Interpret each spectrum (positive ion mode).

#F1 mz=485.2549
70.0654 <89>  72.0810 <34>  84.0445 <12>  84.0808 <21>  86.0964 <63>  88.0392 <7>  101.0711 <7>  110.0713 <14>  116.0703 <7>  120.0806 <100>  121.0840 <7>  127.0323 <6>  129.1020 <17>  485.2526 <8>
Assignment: Small ions: 129.1020 C6H13N2O+, 120.0806 C8H10N+, 116.0703 C5H10NO2+, 110.0713 C5H8N3+, 101.0711 C4H9N2O+, 88.0392 C3H6NO2+, 86.0964 C5H12N+, 84.0808 C5H10N+, 84.0445 C4H6NO+, 72.0810 C4H10N+, 70.0654 C4H8N+. Commonly read as 120.0806 (phenylalanine immonium), 86.0964 (leucine or isoleucine immonium), 84.0808 (lysine or pipecolate immonium), though other structures fit. Formula: undetermined. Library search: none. Retention 183 s.

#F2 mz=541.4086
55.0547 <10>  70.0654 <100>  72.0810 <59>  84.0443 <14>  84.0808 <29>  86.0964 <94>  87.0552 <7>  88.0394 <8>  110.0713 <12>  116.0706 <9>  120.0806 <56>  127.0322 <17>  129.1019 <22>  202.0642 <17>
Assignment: Small ions: 129.1019 C6H13N2O+, 120.0806 C8H10N+, 116.0706 C5H10NO2+, 110.0713 C5H8N3+, 88.0394 C3H6NO2+, 87.0552 C3H7N2O+, 86.0964 C5H12N+, 84.0808 C5H10N+, 84.0443 C4H6NO+, 72.0810 C4H10N+, 70.0654 C4H8N+, 55.0547 C4H7+. Commonly read as 120.0806 (phenylalanine immonium), 84.0808 (lysine or pipecolate immonium), 70.0654 (proline immonium), though other structures fit. Formula: undetermined. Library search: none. Retention 186 s.

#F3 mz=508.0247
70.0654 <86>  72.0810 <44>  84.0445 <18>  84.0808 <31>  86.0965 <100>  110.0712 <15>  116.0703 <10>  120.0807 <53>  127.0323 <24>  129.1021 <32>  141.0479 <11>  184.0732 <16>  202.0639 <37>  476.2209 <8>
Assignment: Small ions: 129.1021 C6H13N2O+, 120.0807 C8H10N+, 116.0703 C5H10NO2+, 110.0712 C5H8N3+, 86.0965 C5H12N+, 84.0808 C5H10N+, 84.0445 C4H6NO+, 72.0810 C4H10N+, 70.0654 C4H8N+. Commonly read as 120.0807 (phenylalanine immonium), 110.0712 (histidine immonium), 84.0808 (lysine or pipecolate immonium), though other structures fit. Formula: undetermined. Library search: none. Retention 190 s.

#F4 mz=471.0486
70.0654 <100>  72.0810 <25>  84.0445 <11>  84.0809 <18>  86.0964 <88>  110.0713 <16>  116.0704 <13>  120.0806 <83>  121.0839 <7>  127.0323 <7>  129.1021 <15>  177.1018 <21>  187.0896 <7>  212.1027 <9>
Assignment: Small ions: 129.1021 C6H13N2O+, 120.0806 C8H10N+, 116.0704 C5H10NO2+, 110.0713 C5H8N3+, 86.0964 C5H12N+, 84.0809 C5H10N+, 84.0445 C4H6NO+, 72.0810 C4H10N+, 70.0654 C4H8N+. Commonly read as 120.0806 (phenylalanine immonium), 110.0713 (histidine immonium), 86.0964 (leucine or isoleucine immonium), though other structures fit. Formula: undetermined. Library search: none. Retention 183 s.

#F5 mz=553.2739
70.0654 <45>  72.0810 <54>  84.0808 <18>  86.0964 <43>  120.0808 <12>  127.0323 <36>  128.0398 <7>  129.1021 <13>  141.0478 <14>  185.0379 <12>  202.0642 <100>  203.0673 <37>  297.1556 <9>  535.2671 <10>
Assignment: Small ions: 129.1021 C6H13N2O+, 120.0808 C8H10N+, 86.0964 C5H12N+, 84.0808 C5H10N+, 72.0810 C4H10N+, 70.0654 C4H8N+. Commonly read as 84.0808 (lysine or pipecolate immonium), 70.0654 (proline immonium), though other structures fit. Formula: undetermined. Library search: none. Retention 182 s.

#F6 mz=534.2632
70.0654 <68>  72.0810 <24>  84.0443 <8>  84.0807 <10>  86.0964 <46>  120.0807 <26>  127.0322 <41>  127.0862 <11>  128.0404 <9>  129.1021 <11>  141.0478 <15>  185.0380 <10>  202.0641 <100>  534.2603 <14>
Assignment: Small ions: 129.1021 C6H13N2O+, 127.0862 C6H11N2O+, 120.0807 C8H10N+, 86.0964 C5H12N+, 84.0807 C5H10N+, 84.0443 C4H6NO+, 72.0810 C4H10N+, 70.0654 C4H8N+. Commonly read as 120.0807 (phenylalanine immonium), 70.0654 (proline immonium), though other structures fit. Candidate ion formulas, none certain: C27H40N3O6S+ 0.30. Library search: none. Retention 191 s.

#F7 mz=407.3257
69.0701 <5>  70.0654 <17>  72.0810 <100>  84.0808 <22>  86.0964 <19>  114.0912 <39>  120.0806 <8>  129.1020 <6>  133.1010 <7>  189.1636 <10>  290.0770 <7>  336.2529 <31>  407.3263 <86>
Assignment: Best ion formula, uncertain: C24H43N2O3+. Confidence 0.70. Retention 184 s.
Fragment ions: 69.0701 C5H9+; 70.0654 C4H8N+; 72.0810 C4H10N+; 84.0808 C5H10N+; 86.0964 C5H12N+; 114.0912 C6H12NO+; 120.0806 C8H10N+; 129.1020 C6H13N2O+; 133.1010 C10H13+; 189.1636 C14H21+; 336.2529 C20H34NO3+ (loss of C4H9N); 407.3263 C24H43N2O3+ precursor

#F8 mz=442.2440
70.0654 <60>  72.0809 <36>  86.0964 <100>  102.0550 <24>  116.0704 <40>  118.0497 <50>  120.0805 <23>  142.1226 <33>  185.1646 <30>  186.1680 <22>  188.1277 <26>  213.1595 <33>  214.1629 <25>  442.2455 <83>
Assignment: Small ions: 142.1226 C8H16NO+, 120.0805 C8H10N+, 118.0497 C4H8NO3+, 116.0704 C5H10NO2+, 102.0550 C4H8NO2+, 86.0964 C5H12N+, 72.0809 C4H10N+, 70.0654 C4H8N+. Commonly read as 120.0805 (phenylalanine immonium), 70.0654 (proline immonium), though other structures fit. Formula: undetermined. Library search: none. Retention 189 s.

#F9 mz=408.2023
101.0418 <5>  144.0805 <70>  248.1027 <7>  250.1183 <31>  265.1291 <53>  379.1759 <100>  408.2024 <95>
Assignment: Best ion formula, uncertain: C22H26N5O3+. Confidence 0.65. Retention 189 s.
Fragment ions: 144.0805 C10H10N+; 248.1027 C12H14N3O3+; 250.1183 C12H16N3O3+; 265.1291 C12H17N4O3+; 379.1759 C21H23N4O3+ (loss of CH3N); 408.2024 C22H26N5O3+ precursor

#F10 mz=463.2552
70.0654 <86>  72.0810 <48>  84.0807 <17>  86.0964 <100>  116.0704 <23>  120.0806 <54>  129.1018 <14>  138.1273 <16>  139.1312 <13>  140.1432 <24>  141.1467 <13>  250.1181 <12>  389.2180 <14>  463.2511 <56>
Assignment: Small ions: 140.1432 C9H18N+, 138.1273 C9H16N+, 129.1018 C6H13N2O+, 120.0806 C8H10N+, 116.0704 C5H10NO2+, 86.0964 C5H12N+, 84.0807 C5H10N+, 72.0810 C4H10N+, 70.0654 C4H8N+. Commonly read as 120.0806 (phenylalanine immonium), 86.0964 (leucine or isoleucine immonium), 84.0807 (lysine or pipecolate immonium), though other structures fit. Formula: undetermined. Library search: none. Retention 191 s.

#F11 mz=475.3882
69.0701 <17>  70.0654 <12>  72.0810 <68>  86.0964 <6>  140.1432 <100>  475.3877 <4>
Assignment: Best ion formula, uncertain: C29H51N2O3+. A better scan would help confirm this. Confidence 0.82. Retention 184 s.
Fragment ions: 69.0701 C5H9+; 70.0654 C4H8N+; 72.0810 C4H10N+; 86.0964 C5H12N+; 140.1432 C9H18N+; 475.3877 C29H51N2O3+ precursor

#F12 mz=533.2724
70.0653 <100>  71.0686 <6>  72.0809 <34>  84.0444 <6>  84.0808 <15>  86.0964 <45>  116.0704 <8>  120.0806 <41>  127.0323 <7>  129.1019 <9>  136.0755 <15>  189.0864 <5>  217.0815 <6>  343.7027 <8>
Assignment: Best ion formula, uncertain: C25H42KN4O6+. Another ion of the same compound would help confirm this. Confidence 0.85. Retention 190 s.
Fragment ions: 70.0653 C4H8N+; 72.0809 C4H10N+; 84.0444 C4H6NO+; 84.0808 C5H10N+; 86.0964 C5H12N+; 116.0704 C5H10NO2+; 120.0806 C8H10N+; 129.1019 C6H13N2O+; 136.0755 C8H10NO+; 189.0864 C7H13N2O4+; 217.0815 C8H13N2O5+

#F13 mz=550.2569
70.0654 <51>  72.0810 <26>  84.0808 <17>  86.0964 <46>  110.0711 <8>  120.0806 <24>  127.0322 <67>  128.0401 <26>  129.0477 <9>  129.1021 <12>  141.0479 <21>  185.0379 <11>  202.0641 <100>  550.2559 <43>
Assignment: Small ions: 129.1021 C6H13N2O+, 120.0806 C8H10N+, 110.0711 C5H8N3+, 86.0964 C5H12N+, 84.0808 C5H10N+, 72.0810 C4H10N+, 70.0654 C4H8N+. Commonly read as 120.0806 (phenylalanine immonium), 84.0808 (lysine or pipecolate immonium), 70.0654 (proline immonium), though other structures fit. Candidate ion formulas, none certain: C27H40N3O7S+ 0.25. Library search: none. Retention 189 s.

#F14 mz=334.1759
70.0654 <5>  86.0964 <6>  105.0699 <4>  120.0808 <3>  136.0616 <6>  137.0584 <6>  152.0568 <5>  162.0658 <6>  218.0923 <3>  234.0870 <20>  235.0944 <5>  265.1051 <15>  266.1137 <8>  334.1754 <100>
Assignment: Best ion formula, uncertain: C17H24N3O4+. This spectrum alone may not be enough to confirm it. Confidence 0.70. Retention 190 s.
Fragment ions: 70.0654 C4H8N+; 86.0964 C5H12N+; 105.0699 C8H9+; 120.0808 C8H10N+; 137.0584 C6H7N3O+•; 162.0658 C8H8N3O+; 218.0923 C11H12N3O2+; 234.0870 C11H12N3O3+; 235.0944 C11H13N3O3+•; 265.1051 C12H15N3O4+•; 266.1137 C12H16N3O4+ (loss of C5H8); 334.1754 C17H24N3O4+ precursor

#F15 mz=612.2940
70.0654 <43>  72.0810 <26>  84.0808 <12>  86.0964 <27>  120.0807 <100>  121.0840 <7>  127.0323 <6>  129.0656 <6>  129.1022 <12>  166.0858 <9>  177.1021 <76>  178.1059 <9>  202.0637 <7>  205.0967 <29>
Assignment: Small ions: 129.1022 C6H13N2O+, 129.0656 C5H9N2O2+, 120.0807 C8H10N+, 86.0964 C5H12N+, 84.0808 C5H10N+, 72.0810 C4H10N+, 70.0654 C4H8N+. Commonly read as 120.0807 (phenylalanine immonium), 70.0654 (proline immonium), though other structures fit. Formula: undetermined. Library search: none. Retention 186 s.

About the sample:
Source given for the study: environmental samples
MS platform: Q Exactive
Preparation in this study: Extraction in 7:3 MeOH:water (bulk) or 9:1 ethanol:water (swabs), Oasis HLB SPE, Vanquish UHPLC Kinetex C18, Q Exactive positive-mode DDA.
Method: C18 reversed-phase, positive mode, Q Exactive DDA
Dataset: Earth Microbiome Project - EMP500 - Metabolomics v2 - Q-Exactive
